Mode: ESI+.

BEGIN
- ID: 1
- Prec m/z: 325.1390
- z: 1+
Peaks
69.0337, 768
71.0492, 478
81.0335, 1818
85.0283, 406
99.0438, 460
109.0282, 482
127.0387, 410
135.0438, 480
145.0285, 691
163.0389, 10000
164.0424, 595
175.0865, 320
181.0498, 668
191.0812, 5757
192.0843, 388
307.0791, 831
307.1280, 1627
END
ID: Likely Quinoxalinedione + 2Methyl +, Cc1cc2[nH]c(=O)c(=O)n(CC(O)C(O)C(O)CO)c2cc1C (C15H20N2O6, [M+H]+). Class: Diazanaphthalenes. Estimated probability 0.76. Elutes at 149 s.
Peak formulas, by exact mass: 69.0337 = C4H5O+ | 71.0492 = C4H7O+ | 81.0335 = C5H5O+ | 85.0283 = C4H5O2+ | 99.0438 = C5H7O2+ | 109.0282 = C6H5O2+ | 127.0387 = C6H7O3+ loss of C9H14N2O3 | 135.0438 = C8H7O2+ loss of C7H14N2O4 | 145.0285 = C9H5O2+ loss of C6H16N2O4 | 163.0389 = C9H7O3+ loss of C6H14N2O3 | 181.0498 = C9H9O4+ loss of C6H12N2O2 | 191.0812 = C10H11N2O2+ (*n1c(=O)c(=O)[nH]c2cc(C)c(C)cc21) | 307.1280 = C15H19N2O5+ loss of H2O
Ranked candidates for C15H20N2O6 [M+H]+: Quinoxalinedione + 2Methyl +, Cc1cc2[nH]c(=O)c(=O)n(CC(O)C(O)C(O)CO)c2cc1C, p=76% | none of these, p=24%

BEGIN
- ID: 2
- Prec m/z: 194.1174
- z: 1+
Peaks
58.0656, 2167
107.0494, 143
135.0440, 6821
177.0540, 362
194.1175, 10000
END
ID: Tentatively (4-carboxyphenyl)methyl-trimethylazanium, C[N+](C)(C)Cc1ccc(C(=O)O)cc1 or a related isomer (C11H16NO2, [M]+). Estimated probability 0.52. Elutes at 96 s.
Peak formulas, by exact mass: 58.0656 = C3H8N+ loss of C8H8O2 | 135.0440 = C8H7O2+ loss of C3H9N | 194.1175 = C11H16NO2+ (precursor)
Ranked candidates for C11H16NO2 [M]+: (4-carboxyphenyl)methyl-trimethylazanium, C[N+](C)(C)Cc1ccc(C(=O)O)cc1, p=50% | (3-carboxyphenyl)methyl-trimethylazanium, C[N+](C)(C)Cc1cccc(C(=O)O)c1, p=6% | none of these, p=44%

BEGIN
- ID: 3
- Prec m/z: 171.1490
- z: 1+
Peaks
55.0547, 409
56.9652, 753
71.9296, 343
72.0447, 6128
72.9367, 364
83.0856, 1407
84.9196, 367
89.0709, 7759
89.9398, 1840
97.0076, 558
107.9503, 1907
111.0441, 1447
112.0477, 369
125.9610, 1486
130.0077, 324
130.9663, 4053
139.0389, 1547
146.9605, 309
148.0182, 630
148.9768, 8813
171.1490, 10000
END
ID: Best ion formula, uncertain: C9H19N2O+. Elutes at 123 s.

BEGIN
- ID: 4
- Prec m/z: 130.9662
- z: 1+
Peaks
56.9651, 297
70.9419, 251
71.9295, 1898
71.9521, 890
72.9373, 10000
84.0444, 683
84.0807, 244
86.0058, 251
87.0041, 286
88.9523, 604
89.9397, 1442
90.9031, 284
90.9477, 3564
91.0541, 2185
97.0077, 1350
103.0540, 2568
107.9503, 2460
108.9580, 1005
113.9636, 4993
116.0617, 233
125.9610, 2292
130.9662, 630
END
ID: Reads as inorganic or metal-containing ion. Estimated probability 0.80. Elutes at 130 s.

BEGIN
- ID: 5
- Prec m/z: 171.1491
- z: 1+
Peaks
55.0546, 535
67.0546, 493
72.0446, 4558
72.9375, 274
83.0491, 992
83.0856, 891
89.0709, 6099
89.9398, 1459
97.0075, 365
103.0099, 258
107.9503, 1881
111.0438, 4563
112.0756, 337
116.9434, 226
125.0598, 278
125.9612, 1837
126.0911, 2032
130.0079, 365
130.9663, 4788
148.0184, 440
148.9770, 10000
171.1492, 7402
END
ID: Best ion formula, uncertain: C9H19N2O+. Some main peaks are unassigned, so the spectrum may be mixed. Elutes at 86 s.

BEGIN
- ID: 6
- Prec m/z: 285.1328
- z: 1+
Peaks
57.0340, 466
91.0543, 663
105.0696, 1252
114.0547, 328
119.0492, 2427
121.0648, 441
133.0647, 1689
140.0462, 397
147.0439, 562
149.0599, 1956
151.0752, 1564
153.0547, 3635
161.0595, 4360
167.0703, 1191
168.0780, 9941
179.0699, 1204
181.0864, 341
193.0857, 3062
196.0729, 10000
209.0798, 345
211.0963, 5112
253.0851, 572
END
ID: C14H21O6+; most likely C14H20O6 as [M+H]+. No structure assigned. Estimated probability 0.90. Elutes at 151 s.
Peak formulas, by exact mass: 57.0340 = C3H5O+ | 91.0543 = C7H7+ loss of C7H14O6 | 105.0696 = C8H9+ loss of C6H12O6 | 119.0492 = C8H7O+ loss of C6H14O5 | 121.0648 = C8H9O+ loss of C6H12O5 | 133.0647 = C9H9O+ loss of C5H12O5 | 147.0439 = C9H7O2+ loss of C5H14O4 | 149.0599 = C9H9O2+ loss of C5H12O4 | 151.0752 = C9H11O2+ loss of C5H10O4 | 153.0547 = C8H9O3+ loss of C6H12O3 | 167.0703 = C9H11O3+ loss of C5H10O3 | 168.0780 = C9H12O3+• | 179.0699 = C10H11O3+ loss of C4H10O3 | 193.0857 = C11H13O3+ loss of C3H8O3 | 196.0729 = C10H12O4+• | 211.0963 = C11H15O4+ loss of C3H6O2

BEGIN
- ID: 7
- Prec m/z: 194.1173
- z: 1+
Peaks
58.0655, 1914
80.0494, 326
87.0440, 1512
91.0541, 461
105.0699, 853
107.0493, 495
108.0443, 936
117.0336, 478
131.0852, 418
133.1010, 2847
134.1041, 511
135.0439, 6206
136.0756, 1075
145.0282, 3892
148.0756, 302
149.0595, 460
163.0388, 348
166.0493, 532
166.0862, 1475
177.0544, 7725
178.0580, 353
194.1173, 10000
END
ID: Best ion formula, uncertain: C11H16NO2+. Estimated probability 0.79. Elutes at 129 s.
Peak formulas, by exact mass: 58.0655 = C3H8N+ loss of C8H8O2 | 80.0494 = C5H6N+ loss of C6H10O2 | 87.0440 = C4H7O2+ loss of C7H9N | 91.0541 = C7H7+ loss of C4H9NO2 | 105.0699 = C8H9+ loss of C3H7NO2 | 107.0493 = C7H7O+ loss of C4H9NO | 108.0443 = C6H6NO+ loss of C5H10O | 117.0336 = C8H5O+ loss of C3H11NO | 131.0852 = C10H11+ loss of CH5NO2 | 133.1010 = C10H13+ loss of CH3NO2 | 135.0439 = C8H7O2+ loss of C3H9N | 136.0756 = C8H10NO+ loss of C3H6O | 149.0595 = C9H9O2+ loss of C2H7N | 166.0862 = C9H12NO2+ loss of C2H4 | 194.1173 = C11H16NO2+ (precursor)
Ranked candidates for C11H16NO2 [M]+: (4-carboxyphenyl)methyl-trimethylazanium, C[N+](C)(C)Cc1ccc(C(=O)O)cc1, p=16% | none of these, p=84%

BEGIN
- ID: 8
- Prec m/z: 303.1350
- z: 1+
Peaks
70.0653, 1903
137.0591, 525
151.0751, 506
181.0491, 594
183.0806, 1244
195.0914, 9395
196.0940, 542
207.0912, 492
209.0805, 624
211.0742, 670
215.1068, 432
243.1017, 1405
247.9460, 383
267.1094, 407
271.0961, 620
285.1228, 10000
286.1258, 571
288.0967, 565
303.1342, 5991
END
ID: [M+H]+ of C16H18N2O4; best candidate, uncertain: Aspergillspin B, OCC(O)C(O)CC(O)c1nccc2c1[nH]c1ccccc12. Estimated probability 0.51. Elutes at 125 s.
Peak formulas, by exact mass: 70.0653 = C4H8N+ | 137.0591 = C8H9O2+ loss of C8H10N2O2 | 151.0751 = C9H11O2+ loss of C7H8N2O2 | 181.0491 = C9H9O4+ loss of C7H10N2 | 183.0806 = C13H11O+ loss of C3H8N2O3 | 195.0914 = C13H11N2+ loss of C3H8O4 | 207.0912 = C14H11N2+ loss of C2H8O4 | 209.0805 = C11H13O4+ loss of C5H6N2 | 215.1068 = C14H15O2+ loss of C2H4N2O2 | 243.1017 = C15H15O3+ loss of CH4N2O | 285.1228 = C16H17N2O3+ loss of H2O | 303.1342 = C16H19N2O4+ (precursor)
Ranked candidates for C16H18N2O4 [M+H]+: Aspergillspin B, OCC(O)C(O)CC(O)c1nccc2c1[nH]c1ccccc12, p=51% | none of these, p=49%

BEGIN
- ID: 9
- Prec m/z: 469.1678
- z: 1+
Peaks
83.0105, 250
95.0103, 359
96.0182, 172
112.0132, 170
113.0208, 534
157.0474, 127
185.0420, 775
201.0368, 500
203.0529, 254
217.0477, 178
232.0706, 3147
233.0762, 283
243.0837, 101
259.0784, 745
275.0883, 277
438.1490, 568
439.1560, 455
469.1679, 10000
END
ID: Tentatively COc1cc(C=CCO)cc(OC)c1OC(CO)COC1OC(CO)C(O)C(O)C1O or a related isomer (C20H30O11, [M+Na]+). Class: Organooxygen compounds. Estimated probability 0.65. Elutes at 151 s.
Peak formulas, by exact mass: 83.0105 = C2H4NaO2+ | 95.0103 = C3H4NaO2+ | 113.0208 = C3H6NaO3+ | 157.0474 = C5H10NaO4+ | 185.0420 = C6H10NaO5+ | 201.0368 = C6H10NaO6+ | 203.0529 = C6H12NaO6+ | 217.0477 = C10H10NaO4+ | 232.0706 = C11H13NaO4+• | 259.0784 = C9H16NaO7+ | 275.0883 = C13H16NaO5+ loss of C7H14O6 | 438.1490 = C19H27NaO10+• | 439.1560 = C19H28NaO10+ loss of CH2O | 469.1679 = C20H30NaO11+ (precursor)
Ranked candidates for C20H30O11 [M+Na]+: COc1cc(C=CCO)cc(OC)c1OC(CO)COC1OC(CO)C(O)C(O)C1O, p=65% | none of these, p=35%

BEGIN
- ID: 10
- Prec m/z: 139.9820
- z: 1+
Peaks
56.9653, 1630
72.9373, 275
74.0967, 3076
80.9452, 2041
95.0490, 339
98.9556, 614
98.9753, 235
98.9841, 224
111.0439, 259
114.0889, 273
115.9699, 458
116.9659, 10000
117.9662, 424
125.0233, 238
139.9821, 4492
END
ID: Reads as inorganic or metal-containing ion. Estimated probability 0.80. Elutes at 115 s.

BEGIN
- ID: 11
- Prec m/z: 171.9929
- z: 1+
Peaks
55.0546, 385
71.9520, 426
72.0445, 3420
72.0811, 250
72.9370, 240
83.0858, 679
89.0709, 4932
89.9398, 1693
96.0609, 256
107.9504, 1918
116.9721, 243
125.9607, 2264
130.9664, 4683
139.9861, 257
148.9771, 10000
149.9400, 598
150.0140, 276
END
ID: Reads as inorganic or metal-containing ion. Estimated probability 0.80. Elutes at 113 s.

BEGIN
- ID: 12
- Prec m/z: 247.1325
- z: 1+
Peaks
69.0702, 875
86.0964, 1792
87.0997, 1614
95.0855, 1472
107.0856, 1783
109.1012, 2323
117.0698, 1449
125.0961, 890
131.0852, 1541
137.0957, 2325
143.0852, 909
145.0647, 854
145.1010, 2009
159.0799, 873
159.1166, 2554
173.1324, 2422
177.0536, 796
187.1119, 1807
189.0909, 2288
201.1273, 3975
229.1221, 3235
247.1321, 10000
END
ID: Losses from the precursor: H2O to 229.1221, CH2O2 to 201.1273, C2H4O2 to 187.1119, C2H2O3 to 173.1324. Small ions: 173.1324 C13H17+, 159.1166 C12H15+, 159.0799 C11H11O+, 145.1010 C11H13+, 143.0852 C11H11+, 137.0957 C9H13O+, 131.0852 C10H11+, 125.0961 C8H13O+, 117.0698 C9H9+, 109.1012 C8H13+, 107.0856 C8H11+, 95.0855 C7H11+, 86.0964 C5H12N+, 69.0702 C5H9+. Elutes at 141 s.

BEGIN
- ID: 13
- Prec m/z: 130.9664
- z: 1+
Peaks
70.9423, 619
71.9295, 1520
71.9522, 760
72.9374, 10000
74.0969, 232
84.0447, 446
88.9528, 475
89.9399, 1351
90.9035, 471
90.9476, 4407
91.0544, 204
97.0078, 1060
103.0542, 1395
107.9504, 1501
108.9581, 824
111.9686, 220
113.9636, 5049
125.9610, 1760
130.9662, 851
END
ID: Reads as inorganic or metal-containing ion. Estimated probability 0.80. Elutes at 99 s.

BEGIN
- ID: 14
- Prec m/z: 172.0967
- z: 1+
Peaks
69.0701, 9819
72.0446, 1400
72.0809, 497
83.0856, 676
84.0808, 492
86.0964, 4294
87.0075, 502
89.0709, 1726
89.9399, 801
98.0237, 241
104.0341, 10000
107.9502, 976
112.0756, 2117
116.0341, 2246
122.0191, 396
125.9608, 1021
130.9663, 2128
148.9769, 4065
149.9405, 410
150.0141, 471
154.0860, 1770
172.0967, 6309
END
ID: C8H14NO3+; most likely C8H13NO3 as [M+H]+. No structure assigned. Estimated probability 0.72. Elutes at 129 s.
Peak formulas, by exact mass: 69.0701 = C5H9+ loss of C3H5NO3 | 72.0446 = C3H6NO+ loss of C5H8O2 | 72.0809 = C4H10N+ loss of C4H4O3 | 83.0856 = C6H11+ loss of C2H3NO3 | 84.0808 = C5H10N+ loss of C3H4O3 | 86.0964 = C5H12N+ loss of C3H2O3 | 87.0075 = C3H3O3+ loss of C5H11N | 104.0341 = C3H6NO3+ loss of C5H8 | 112.0756 = C6H10NO+ loss of C2H4O2 | 116.0341 = C4H6NO3+ loss of C4H8 | 154.0860 = C8H12NO2+ loss of H2O | 172.0967 = C8H14NO3+ (precursor)

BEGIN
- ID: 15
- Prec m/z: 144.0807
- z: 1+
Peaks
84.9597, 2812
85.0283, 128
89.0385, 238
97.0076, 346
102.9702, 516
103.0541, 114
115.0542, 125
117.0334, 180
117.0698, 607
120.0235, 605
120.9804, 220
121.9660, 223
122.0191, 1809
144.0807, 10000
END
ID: The ion is C10H10N+. This ion alone may not settle the call. Elutes at 83 s.

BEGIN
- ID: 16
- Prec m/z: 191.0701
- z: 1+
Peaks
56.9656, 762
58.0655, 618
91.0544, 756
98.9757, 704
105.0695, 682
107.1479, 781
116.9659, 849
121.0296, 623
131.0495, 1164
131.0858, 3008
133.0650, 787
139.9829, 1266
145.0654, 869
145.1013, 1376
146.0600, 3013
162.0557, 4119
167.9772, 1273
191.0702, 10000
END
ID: Best ion formula, uncertain: C11H11O3+. Elutes at 118 s.

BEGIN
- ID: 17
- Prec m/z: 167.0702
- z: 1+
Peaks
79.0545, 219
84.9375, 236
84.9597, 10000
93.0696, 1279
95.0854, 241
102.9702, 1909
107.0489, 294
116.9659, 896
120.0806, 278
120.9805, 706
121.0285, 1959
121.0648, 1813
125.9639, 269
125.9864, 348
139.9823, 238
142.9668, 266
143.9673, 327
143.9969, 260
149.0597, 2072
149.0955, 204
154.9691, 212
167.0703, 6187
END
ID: C9H11O3+; most likely C9H10O3 as [M+H]+. No structure assigned. Elutes at 86 s.

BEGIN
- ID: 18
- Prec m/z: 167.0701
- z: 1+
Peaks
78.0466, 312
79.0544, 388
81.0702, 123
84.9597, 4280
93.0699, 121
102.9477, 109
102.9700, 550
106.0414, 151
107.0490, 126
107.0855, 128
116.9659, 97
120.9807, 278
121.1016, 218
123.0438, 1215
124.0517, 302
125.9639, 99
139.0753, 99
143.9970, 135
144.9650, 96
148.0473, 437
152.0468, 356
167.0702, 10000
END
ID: The ion is C9H11O3+. Elutes at 122 s.

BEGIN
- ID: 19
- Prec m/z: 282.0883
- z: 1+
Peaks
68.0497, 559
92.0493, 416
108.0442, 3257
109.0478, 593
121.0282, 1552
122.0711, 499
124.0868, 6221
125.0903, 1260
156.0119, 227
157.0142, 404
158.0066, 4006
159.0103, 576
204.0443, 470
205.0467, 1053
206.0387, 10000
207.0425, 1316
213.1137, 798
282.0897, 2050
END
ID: Small ions: 124.0868 C6H10N3+, 108.0442 C6H6NO+, 68.0497 C4H6N+. Elutes at 144 s.

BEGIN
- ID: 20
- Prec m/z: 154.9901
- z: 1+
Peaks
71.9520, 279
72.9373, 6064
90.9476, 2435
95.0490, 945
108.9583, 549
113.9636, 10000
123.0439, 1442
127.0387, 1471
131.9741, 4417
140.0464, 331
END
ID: Reads as inorganic or metal-containing ion. Estimated probability 0.80. Elutes at 111 s.

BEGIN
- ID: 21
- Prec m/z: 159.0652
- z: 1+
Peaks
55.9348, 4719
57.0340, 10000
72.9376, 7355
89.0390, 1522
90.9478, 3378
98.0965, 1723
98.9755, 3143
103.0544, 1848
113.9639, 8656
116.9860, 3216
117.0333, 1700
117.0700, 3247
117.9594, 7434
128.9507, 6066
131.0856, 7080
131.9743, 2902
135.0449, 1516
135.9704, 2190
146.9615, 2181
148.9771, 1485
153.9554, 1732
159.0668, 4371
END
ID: Best ion formula, uncertain: C7H11O4+. This scan alone may not settle the call. Elutes at 129 s.

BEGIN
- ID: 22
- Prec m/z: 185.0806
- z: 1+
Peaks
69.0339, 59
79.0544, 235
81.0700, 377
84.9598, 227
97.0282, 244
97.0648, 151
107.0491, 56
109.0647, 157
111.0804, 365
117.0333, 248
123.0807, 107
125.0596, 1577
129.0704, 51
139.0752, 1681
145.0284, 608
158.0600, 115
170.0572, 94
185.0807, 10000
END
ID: C9H13O4+; most likely C9H12O4 as [M+H]+. No structure assigned. Estimated probability 0.89. Elutes at 150 s.
Peak formulas, by exact mass: 79.0544 = C6H7+ loss of C3H6O4 | 81.0700 = C6H9+ loss of C3H4O4 | 97.0282 = C5H5O2+ loss of C4H8O2 | 97.0648 = C6H9O+ loss of C3H4O3 | 109.0647 = C7H9O+ loss of C2H4O3 | 111.0804 = C7H11O+ loss of C2H2O3 | 117.0333 = C8H5O+ loss of CH8O3 | 123.0807 = C8H11O+ loss of CH2O3 | 125.0596 = C7H9O2+ loss of C2H4O2 | 139.0752 = C8H11O2+ loss of CH2O2 | 185.0807 = C9H13O4+ (precursor)
Ranked candidates for C9H12O4 [M+H]+: COc1c(C)c(CO)oc(=O)c1C (in silico), p=14% | none of these, p=86%

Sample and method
Source given for the study: C57BL/6N
Mass spectrometer: Q Exactive
Run details: material: rodent bedding; latitude and longitude as deposited: 42.06 N, 87.67 W; extract: methanol-water (1:1); method: C18 reverse phase, positive mode, Q Exactive; time: pre sleep deprivation
Project: ONR Primary - Stool
Repository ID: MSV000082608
